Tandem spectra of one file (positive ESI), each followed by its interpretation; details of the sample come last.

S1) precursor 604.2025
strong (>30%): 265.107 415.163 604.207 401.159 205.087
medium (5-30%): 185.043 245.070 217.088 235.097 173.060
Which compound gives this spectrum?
Tentative formulas, best first: C29H34NO13+, score 0.30. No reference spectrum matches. tR 186 s.

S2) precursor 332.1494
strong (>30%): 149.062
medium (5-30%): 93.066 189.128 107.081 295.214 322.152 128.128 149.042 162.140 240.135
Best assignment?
Tentative composition C18H22NO5+. This scan alone may not settle the call. Much of the strong signal is not assigned to this ion. tR 315 s.

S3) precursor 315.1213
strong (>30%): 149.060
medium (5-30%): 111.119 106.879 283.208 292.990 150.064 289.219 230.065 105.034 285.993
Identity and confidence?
[M+H]+ of C18H18O5; best candidate, uncertain: Diethylene glycol dibenzoate, O=C(OCCOCCOC(=O)c1ccccc1)c1ccccc1. tR 426 s.

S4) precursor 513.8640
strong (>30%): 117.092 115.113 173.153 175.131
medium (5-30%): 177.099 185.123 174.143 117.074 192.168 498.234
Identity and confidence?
Small ions: 115.113 C7H15O+. No formula scored well. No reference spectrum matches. tR 492 s.

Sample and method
Source: Homo sapiens
Instrument: maXis
Study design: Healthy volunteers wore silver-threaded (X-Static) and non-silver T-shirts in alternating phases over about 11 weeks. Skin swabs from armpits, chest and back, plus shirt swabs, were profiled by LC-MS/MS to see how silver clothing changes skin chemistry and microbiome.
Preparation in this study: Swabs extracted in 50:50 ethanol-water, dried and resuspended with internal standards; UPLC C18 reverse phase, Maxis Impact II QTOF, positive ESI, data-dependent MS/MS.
Clinical group: healthy
Time: Week 12
Material: skin swab, upper back
Method: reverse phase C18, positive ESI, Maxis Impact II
Title: Lululemon clothes study
